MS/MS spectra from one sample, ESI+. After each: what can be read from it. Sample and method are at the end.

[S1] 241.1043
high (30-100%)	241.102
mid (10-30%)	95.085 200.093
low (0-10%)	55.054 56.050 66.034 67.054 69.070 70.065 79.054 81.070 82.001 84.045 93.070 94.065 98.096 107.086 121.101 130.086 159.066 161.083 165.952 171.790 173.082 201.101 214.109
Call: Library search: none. No confident formula. Small ions: 173.082 C9H9N4+, 98.096 C6H12N+, 95.085 C7H11+, 94.065 C6H8N+, 84.045 C4H6NO+, 81.070 C6H9+, 79.054 C6H7+, 70.065 C4H8N+, 69.070 C5H9+, 67.054 C5H7+, 66.034 C4H4N+, 56.050 C3H6N+, 55.054 C4H7+. RT = 5.0 min

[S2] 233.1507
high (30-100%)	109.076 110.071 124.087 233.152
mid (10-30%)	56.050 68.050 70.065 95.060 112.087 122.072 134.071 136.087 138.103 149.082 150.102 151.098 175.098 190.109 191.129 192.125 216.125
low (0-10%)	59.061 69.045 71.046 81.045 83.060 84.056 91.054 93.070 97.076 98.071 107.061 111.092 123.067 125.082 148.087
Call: Ion formula C11H17N6+; adduct and structure open. A better scan would help confirm this. RT = 4.8 min.
Fragment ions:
  233.152: precursor
  216.125: C11H14N5+ (loss of NH3)
  192.125: C9H14N5+ (loss of C2H3N)
  191.129: C10H15N4+ (loss of CH2N2)
  190.109: C9H12N5+ (loss of C2H5N)
  175.098: C9H11N4+ (loss of C2H6N2)
  151.098: C7H11N4+ (loss of C4H6N2)
  150.102: C8H12N3+ (loss of C3H5N3)
  149.082: C7H9N4+ (loss of C4H8N2)
  148.087: C8H10N3+ (loss of C3H7N3)
  138.103: C7H12N3+ (loss of C4H5N3)
  136.087: C7H10N3+ (loss of C4H7N3)
  134.071: C7H8N3+ (loss of C4H9N3)
  125.082: C5H9N4+
  124.087: C6H10N3+
  123.067: C5H7N4+
  122.072: C6H8N3+
  112.087: C5H10N3+
  111.092: C6H11N2+
  110.071: C5H8N3+
  109.076: C6H9N2+
  107.061: C6H7N2+
  98.071: C4H8N3+
  97.076: C5H9N2+
  95.060: C5H7N2+
  93.070: C7H9+
  91.054: C7H7+
  84.056: C3H6N3+
  83.060: C4H7N2+
  81.045: C4H5N2+
  70.065: C4H8N+
  69.045: C3H5N2+
  68.050: C4H6N+
  59.061: C2H7N2+
  56.050: C3H6N+

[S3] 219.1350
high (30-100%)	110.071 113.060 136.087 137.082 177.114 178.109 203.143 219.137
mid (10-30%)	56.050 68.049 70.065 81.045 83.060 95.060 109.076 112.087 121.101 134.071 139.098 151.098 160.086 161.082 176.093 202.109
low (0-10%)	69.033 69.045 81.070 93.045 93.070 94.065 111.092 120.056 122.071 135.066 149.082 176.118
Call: Possibly a dimer of the ion at 110.071. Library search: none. No confident formula. Mass differences fit NH3 to 202.109. Small ions: 161.082 C8H9N4+, 160.086 C9H10N3+, 151.098 C7H11N4+, 149.082 C7H9N4+, 139.098 C6H11N4+, 137.082 C6H9N4+, 136.087 C7H10N3+, 135.066 C6H7N4+, 134.071 C7H8N3+, 122.071 C6H8N3+, 121.101 C9H13+, 120.056 C6H6N3+, 113.060 C6H9O2+, 112.087 C5H10N3+, 111.092 C6H11N2+, 110.071 C5H8N3+, 93.070 C7H9+, 83.060 C4H7N2+, 81.070 C6H9+, 70.065 C4H8N+, 69.045 C3H5N2+, 69.033 C4H5O+, 68.049 C4H6N+, 56.050 C3H6N+. RT = 5.0 min

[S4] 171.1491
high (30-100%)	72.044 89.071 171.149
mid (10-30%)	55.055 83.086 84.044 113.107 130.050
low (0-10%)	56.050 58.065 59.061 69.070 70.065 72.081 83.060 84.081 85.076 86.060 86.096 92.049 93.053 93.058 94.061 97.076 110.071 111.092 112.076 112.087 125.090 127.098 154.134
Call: Likely formula C9H18N2O ([M+H]+, ion C9H19N2O+). RT = 4.9 min.
Fragment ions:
  171.149: precursor
  113.107: C6H13N2+ (loss of C3H6O)
  111.092: C6H11N2+ (loss of C3H8O)
  89.071: C3H9N2O+ (loss of C6H10)
  85.076: C4H9N2+ (loss of C5H10O)
  84.044: C4H6NO+ (loss of C5H13N)
  83.086: C6H11+ (loss of C3H8N2O)
  72.081: C4H10N+ (loss of C5H9NO)
  72.044: C3H6NO+ (loss of C6H13N)
  70.065: C4H8N+
  59.061: C2H7N2+
  55.055: C4H7+
Chance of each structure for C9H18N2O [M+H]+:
  27% 3-Cyclohexyl-1,1-dimethylurea, CN(C)C(=O)NC1CCCCC1
  73% something else

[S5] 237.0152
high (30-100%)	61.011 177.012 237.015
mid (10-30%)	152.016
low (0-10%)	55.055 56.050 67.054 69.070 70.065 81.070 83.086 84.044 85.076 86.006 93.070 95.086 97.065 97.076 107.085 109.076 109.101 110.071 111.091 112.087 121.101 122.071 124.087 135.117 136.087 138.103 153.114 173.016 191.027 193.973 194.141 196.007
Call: Tentatively 2-(4,5-dihydro-1,3-thiazol-2-yl)-1,3-benzothiazol-6-ol, Oc1ccc2nc(C3=NCCS3)sc2c1 (C10H8N2OS2, [M+H]+). Likely class: Benzothiazoles. RT = 4.9 min.
Fragment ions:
  237.015: precursor
  177.012: C8H5N2OS+ (loss of C2H4S)
  152.016: C7H6NOS+ (loss of C3H3NS)
  86.006: C3H4NS+
  61.011: C2H5S+
Chance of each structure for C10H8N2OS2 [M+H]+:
  52% 2-(4,5-dihydro-1,3-thiazol-2-yl)-1,3-benzothiazol-6-ol, Oc1ccc2nc(C3=NCCS3)sc2c1
  48% something else

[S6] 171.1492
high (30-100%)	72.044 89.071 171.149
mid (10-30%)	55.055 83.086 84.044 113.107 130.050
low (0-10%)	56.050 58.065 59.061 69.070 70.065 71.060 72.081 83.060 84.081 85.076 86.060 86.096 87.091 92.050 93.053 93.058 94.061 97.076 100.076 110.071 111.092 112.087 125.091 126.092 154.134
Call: Likely formula C9H18N2O ([M+H]+, ion C9H19N2O+). RT = 5.1 min.
Fragment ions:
  171.149: precursor
  113.107: C6H13N2+ (loss of C3H6O)
  111.092: C6H11N2+ (loss of C3H8O)
  89.071: C3H9N2O+ (loss of C6H10)
  84.044: C4H6NO+ (loss of C5H13N)
  83.086: C6H11+ (loss of C3H8N2O)
  72.081: C4H10N+ (loss of C5H9NO)
  72.044: C3H6NO+ (loss of C6H13N)
  70.065: C4H8N+
  55.055: C4H7+
Chance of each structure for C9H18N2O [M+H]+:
  27% 3-Cyclohexyl-1,1-dimethylurea, CN(C)C(=O)NC1CCCCC1
  73% something else

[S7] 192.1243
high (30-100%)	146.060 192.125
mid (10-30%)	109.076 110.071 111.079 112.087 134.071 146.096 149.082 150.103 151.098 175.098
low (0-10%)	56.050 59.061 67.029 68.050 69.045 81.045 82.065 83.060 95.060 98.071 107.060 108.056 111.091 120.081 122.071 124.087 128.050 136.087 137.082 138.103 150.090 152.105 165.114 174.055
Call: Best ion formula, uncertain: C9H14N5+. RT = 4.9 min.
Fragment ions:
  192.125: precursor
  175.098: C9H11N4+ (loss of NH3)
  165.114: C8H13N4+ (loss of HCN)
  151.098: C7H11N4+ (loss of C2H3N)
  150.103: C8H12N3+ (loss of CH2N2)
  149.082: C7H9N4+ (loss of C2H5N)
  137.082: C6H9N4+ (loss of C3H5N)
  136.087: C7H10N3+ (loss of C2H4N2)
  134.071: C7H8N3+ (loss of C2H6N2)
  124.087: C6H10N3+ (loss of C3H4N2)
  122.071: C6H8N3+ (loss of C3H6N2)
  112.087: C5H10N3+ (loss of C4H4N2)
  110.071: C5H8N3+ (loss of C4H6N2)
  109.076: C6H9N2+ (loss of C3H5N3)
  108.056: C5H6N3+ (loss of C4H8N2)
  107.060: C6H7N2+ (loss of C3H7N3)
  98.071: C4H8N3+ (loss of C5H6N2)
  95.060: C5H7N2+ (loss of C4H7N3)
  83.060: C4H7N2+
  82.065: C5H8N+
  81.045: C4H5N2+
  69.045: C3H5N2+
  68.050: C4H6N+
  59.061: C2H7N2+
  56.050: C3H6N+

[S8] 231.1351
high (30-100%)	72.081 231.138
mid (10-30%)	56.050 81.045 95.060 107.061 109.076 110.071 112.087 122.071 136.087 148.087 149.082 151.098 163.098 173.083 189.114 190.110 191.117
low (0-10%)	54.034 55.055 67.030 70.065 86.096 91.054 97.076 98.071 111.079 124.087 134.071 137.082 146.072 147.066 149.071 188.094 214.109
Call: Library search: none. No confident formula. Mass differences fit NH3 to 214.109. Small ions: 163.098 C8H11N4+, 151.098 C7H11N4+, 149.082 C7H9N4+, 148.087 C8H10N3+, 147.066 C7H7N4+, 137.082 C6H9N4+, 136.087 C7H10N3+, 124.087 C6H10N3+, 122.071 C6H8N3+, 112.087 C5H10N3+, 110.071 C5H8N3+, 109.076 C6H9N2+, 98.071 C4H8N3+, 97.076 C5H9N2+, 95.060 C5H7N2+, 91.054 C7H7+, 86.096 C5H12N+, 81.045 C4H5N2+, 72.081 C4H10N+, 70.065 C4H8N+, 67.030 C3H3N2+, 56.050 C3H6N+, 55.055 C4H7+, 54.034 C3H4N+. RT = 5.1 min

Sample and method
Organism: Mus musculus
Mass spectrometer: Q Exactive
Study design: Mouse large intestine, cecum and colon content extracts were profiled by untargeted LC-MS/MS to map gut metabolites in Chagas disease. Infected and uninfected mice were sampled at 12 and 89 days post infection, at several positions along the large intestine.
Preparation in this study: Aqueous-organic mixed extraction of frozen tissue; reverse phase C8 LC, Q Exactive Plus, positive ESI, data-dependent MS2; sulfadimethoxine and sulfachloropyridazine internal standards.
Time: 89 days post infection
Material: colon contents
Treatment: uninfected control
Method: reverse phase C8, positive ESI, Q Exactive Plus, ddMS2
Project: Mice GIMap Large-Intestine Positive
Accession: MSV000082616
